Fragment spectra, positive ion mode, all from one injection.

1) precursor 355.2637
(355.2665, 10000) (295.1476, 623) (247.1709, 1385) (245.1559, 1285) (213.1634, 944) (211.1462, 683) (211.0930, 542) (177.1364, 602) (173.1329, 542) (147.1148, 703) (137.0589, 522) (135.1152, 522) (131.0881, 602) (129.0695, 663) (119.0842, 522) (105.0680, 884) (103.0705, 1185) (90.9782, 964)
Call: Fragments with one fitting formula: 173.1329 C13H17+, 129.0695 C10H9+. No formula scored well. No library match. Elutes at 557 s.

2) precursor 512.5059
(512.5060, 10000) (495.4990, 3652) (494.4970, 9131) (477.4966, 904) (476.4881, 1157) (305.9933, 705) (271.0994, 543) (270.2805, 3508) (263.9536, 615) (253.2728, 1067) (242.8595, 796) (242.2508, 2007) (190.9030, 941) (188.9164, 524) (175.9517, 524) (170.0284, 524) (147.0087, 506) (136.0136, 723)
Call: C32H66NO3+; most likely C32H65NO3 as [M+H]+. No structure assigned. Elutes at 558 s.
Annotated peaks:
m/z 512.5060 C32H66NO3+ (precursor)
m/z 494.4970 C32H64NO2+ (loss of H2O)
m/z 270.2805 C17H36NO+

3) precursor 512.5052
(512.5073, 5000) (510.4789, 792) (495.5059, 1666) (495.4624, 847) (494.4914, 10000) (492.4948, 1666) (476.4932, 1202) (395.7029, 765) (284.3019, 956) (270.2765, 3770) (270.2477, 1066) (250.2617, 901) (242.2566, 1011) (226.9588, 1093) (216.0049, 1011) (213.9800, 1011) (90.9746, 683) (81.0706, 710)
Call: The ion is C32H66NO3+. Elutes at 559 s.

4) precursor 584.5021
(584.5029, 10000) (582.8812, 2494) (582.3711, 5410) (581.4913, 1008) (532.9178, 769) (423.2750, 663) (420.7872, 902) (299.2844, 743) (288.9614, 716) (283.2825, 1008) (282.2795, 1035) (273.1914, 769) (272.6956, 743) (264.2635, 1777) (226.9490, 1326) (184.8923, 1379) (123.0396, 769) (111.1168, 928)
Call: The ion is C36H67NNaO3+. This ion alone may not settle the call. Elutes at 559 s.

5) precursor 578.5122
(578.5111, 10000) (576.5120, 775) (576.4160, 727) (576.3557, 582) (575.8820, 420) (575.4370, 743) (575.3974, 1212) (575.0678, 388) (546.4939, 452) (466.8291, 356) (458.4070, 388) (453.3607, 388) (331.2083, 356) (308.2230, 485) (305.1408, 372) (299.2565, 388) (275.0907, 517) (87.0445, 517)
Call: The ion is C34H69NNaO4+. This ion alone may not settle the call. Elutes at 559 s.

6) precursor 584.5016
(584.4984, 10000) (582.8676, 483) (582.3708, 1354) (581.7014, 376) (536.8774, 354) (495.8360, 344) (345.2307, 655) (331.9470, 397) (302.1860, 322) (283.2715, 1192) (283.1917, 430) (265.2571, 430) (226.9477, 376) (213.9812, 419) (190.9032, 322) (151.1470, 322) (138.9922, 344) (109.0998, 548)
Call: The ion is C36H67NNaO3+. This ion alone may not settle the call. Elutes at 560 s.

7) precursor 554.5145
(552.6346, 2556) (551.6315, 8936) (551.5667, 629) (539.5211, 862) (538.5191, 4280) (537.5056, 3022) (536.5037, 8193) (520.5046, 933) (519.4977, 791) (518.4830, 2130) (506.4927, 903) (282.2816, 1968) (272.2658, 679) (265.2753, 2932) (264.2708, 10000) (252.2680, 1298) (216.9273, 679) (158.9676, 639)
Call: The ion is C34H68NO4+. This scan alone may not settle the call. Elutes at 561 s.

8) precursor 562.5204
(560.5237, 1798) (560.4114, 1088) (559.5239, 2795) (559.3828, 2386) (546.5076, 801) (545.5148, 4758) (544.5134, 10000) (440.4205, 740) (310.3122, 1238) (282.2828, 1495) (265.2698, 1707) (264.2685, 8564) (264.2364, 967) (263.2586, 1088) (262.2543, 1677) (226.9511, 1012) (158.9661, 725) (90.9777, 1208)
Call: The ion is C36H68NO3+. Elutes at 561 s.

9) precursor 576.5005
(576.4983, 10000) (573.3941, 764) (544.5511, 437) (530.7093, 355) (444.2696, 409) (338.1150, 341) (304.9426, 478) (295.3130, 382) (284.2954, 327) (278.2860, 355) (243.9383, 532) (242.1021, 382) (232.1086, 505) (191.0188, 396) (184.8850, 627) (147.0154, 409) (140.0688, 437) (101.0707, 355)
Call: The ion is C34H67NNaO4+. This ion alone may not settle the call. Elutes at 562 s.

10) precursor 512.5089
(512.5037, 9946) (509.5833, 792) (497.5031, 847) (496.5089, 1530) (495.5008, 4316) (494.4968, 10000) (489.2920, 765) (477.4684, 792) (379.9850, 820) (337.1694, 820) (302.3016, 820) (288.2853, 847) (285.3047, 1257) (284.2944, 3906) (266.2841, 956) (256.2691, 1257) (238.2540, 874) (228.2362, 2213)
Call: Mass differences fit H2O to 494.4968. No formula scored well. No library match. Elutes at 562 s.

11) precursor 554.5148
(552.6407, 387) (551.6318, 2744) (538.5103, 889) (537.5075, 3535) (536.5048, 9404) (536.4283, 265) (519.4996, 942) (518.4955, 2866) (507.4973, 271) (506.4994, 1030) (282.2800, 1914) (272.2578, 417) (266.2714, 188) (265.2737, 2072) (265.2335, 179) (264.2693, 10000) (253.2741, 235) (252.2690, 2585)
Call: A weak lead: Cer 34:1;O3, C34H67NO4, [M+H]+. Elutes at 563 s.
Annotated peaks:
m/z 536.5048 C34H66NO3+ (loss of H2O)
m/z 518.4955 C34H64NO2+ (loss of 2 H2O)
m/z 282.2800 C18H36NO+
m/z 272.2578 C16H34NO2+
m/z 264.2693 C18H34N+
m/z 252.2690 C17H34N+

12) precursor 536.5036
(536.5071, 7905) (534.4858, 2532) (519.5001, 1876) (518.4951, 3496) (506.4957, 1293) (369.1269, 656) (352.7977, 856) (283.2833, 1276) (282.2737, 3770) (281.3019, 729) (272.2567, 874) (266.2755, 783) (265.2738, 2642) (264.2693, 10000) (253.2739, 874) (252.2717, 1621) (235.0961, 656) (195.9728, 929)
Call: Probably Cer 34:2;O2, C34H65NO3, as [M+H]+. Elutes at 563 s.
Annotated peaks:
m/z 536.5071 C34H66NO3+ (precursor)
m/z 518.4951 C34H64NO2+ (loss of H2O)
m/z 506.4957 C33H64NO2+ (loss of CH2O)
m/z 272.2567 C16H34NO2+
m/z 264.2693 C18H34N+

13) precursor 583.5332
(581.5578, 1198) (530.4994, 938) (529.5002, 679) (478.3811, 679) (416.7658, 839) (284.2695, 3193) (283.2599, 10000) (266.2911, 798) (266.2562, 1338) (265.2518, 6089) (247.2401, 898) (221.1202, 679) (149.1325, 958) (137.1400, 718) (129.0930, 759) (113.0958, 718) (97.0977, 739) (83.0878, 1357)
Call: Ion formula probably C36H71O5+. Elutes at 564 s.

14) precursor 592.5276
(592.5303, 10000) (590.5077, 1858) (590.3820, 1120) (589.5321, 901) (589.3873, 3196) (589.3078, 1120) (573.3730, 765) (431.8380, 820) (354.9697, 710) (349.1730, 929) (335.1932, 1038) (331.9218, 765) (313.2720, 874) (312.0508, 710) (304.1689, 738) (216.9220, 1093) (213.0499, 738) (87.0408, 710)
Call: Ion formula probably C37H70NO4+. This scan alone may not settle the call. Elutes at 566 s.

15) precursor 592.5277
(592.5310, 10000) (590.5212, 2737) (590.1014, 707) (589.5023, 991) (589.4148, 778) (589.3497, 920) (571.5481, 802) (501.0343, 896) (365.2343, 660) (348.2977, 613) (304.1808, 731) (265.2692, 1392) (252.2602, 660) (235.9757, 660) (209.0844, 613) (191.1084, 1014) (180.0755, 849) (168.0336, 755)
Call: Ion formula probably C37H70NO4+. This scan alone may not settle the call. Elutes at 567 s.

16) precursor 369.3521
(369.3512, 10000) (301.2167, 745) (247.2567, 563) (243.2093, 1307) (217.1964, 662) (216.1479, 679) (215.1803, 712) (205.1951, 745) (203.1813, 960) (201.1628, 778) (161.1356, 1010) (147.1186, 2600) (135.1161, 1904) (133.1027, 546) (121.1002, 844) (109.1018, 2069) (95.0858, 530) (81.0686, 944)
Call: The ion is C27H45+. Elutes at 568 s.

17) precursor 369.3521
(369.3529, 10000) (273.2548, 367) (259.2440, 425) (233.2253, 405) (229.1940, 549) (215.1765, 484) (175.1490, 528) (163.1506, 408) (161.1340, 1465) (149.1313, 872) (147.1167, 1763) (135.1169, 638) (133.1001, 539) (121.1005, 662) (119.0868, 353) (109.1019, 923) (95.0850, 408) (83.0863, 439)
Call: Tentatively 5beta-cholestane-3alpha,7alpha-diol, CC(C)CCCC(C)C1CCC2C3C(O)CC4CC(O)CCC4(C)C3CCC12C or a related isomer (C27H48O2, [M+H-2H2O]+). Class: Steroids and steroid derivatives. Elutes at 569 s.
Possible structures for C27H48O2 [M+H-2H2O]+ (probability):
5-beta-cholestan-3-beta,6-beta-diol, CC(C)CCCC(C)C1CCC2C3CC(O)C4CC(O)CCC4(C)C3CCC12C, p=13%
CC(C)CCCC(C)C1CCC2C3CCC4CC(O)CC(O)C4(C)C3CCC12C, p=6%
5beta-cholestane-3alpha,7alpha-diol, CC(C)CCCC(C)C1CCC2C3C(O)CC4CC(O)CCC4(C)C3CCC12C, p=5%
5alpha-Hydroxycholesterol, CC(C)CCCC(C)C1CCC2C3CCC4(O)CC(O)CCC4(C)C3CCC12C, p=5%
not listed, p=71%
Annotated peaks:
m/z 369.3529 C27H45+ (precursor)
m/z 259.2440 C19H31+
m/z 233.2253 C17H29+
m/z 229.1940 C17H25+
m/z 175.1490 C13H19+
m/z 149.1313 C11H17+
m/z 147.1167 C11H15+
m/z 135.1169 C10H15+
m/z 133.1001 C10H13+
m/z 121.1005 C9H13+
m/z 109.1019 C8H13+
m/z 95.0850 C7H11+
m/z 83.0863 C6H11+

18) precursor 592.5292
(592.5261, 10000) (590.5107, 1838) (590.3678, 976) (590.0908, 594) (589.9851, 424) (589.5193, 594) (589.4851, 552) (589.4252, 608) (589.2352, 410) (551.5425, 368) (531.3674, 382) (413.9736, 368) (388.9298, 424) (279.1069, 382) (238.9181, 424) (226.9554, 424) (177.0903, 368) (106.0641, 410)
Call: Ion formula probably C37H70NO4+. This scan alone may not settle the call. Elutes at 570 s.

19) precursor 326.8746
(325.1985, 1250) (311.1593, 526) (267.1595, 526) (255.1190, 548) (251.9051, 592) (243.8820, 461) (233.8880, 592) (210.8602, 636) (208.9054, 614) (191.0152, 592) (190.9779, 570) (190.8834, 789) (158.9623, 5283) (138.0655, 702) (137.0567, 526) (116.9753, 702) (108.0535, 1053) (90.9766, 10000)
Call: Probably not a sample metabolite as such: salt cluster ion, C2H4O4Cl2F3Na3K+. This scan alone may not settle the call. Elutes at 571 s.

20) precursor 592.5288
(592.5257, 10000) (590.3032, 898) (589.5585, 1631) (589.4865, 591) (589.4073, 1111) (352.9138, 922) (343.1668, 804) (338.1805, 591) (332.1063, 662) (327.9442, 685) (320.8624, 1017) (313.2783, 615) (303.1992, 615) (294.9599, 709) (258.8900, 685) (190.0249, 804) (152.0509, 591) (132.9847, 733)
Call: Ion formula probably C37H70NO4+. This scan alone may not settle the call. Elutes at 571 s.

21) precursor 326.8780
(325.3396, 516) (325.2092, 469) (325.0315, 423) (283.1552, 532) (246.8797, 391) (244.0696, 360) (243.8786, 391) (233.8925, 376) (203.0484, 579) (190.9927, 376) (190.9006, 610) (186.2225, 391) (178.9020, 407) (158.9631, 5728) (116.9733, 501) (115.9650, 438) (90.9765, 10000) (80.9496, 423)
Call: Likely inorganic or metal-containing ion. Elutes at 576 s.

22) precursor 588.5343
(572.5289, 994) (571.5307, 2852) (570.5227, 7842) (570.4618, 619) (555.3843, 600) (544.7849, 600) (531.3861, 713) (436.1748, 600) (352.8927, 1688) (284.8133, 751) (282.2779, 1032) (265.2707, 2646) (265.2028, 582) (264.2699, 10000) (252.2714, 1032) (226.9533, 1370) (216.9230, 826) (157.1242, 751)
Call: A weak lead: Cer 38:4;O2, C38H69NO3, [M+H]+. This scan alone may not settle the call. Elutes at 577 s.
Annotated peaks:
m/z 570.5227 C38H68NO2+ (loss of H2O)
m/z 282.2779 C18H36NO+
m/z 264.2699 C18H34N+

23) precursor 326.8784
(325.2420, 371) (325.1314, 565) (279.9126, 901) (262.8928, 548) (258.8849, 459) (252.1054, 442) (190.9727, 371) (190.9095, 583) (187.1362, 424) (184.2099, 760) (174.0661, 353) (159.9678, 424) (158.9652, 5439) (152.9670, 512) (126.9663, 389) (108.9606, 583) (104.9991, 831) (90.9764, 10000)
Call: Probably not a sample metabolite as such: salt cluster ion, C2H6O6Cl2Na4K+. This scan alone may not settle the call. Elutes at 578 s.

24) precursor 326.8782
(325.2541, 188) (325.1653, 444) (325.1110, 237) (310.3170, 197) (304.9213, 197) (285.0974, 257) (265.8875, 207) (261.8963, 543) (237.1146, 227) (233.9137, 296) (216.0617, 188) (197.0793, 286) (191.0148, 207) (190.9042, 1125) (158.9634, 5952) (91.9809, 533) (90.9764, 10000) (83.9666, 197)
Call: Probably not a sample metabolite as such: salt cluster ion, C2H6O6Cl2Na4K+. Elutes at 579 s.

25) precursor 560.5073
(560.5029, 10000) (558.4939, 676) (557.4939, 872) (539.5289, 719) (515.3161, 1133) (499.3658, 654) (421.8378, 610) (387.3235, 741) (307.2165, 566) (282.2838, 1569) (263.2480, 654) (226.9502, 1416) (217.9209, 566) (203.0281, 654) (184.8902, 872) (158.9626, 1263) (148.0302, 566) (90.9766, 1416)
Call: Ion formula probably C36H66NO3+. This scan alone may not settle the call. Elutes at 581 s.

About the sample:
Source: Homo sapiens
Acquired on: impact
Preparation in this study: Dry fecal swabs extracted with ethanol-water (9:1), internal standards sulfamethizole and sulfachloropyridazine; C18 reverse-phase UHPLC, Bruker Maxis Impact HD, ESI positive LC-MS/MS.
Sample: time: day 6; material: feces; extract: ethanol-water (9:1); method: C18 reverse phase, ESI positive, Maxis Impact HD; clinical group: healthy
Title: Malawi Legume Study
Keywords: Stool, metabolomics
Accession: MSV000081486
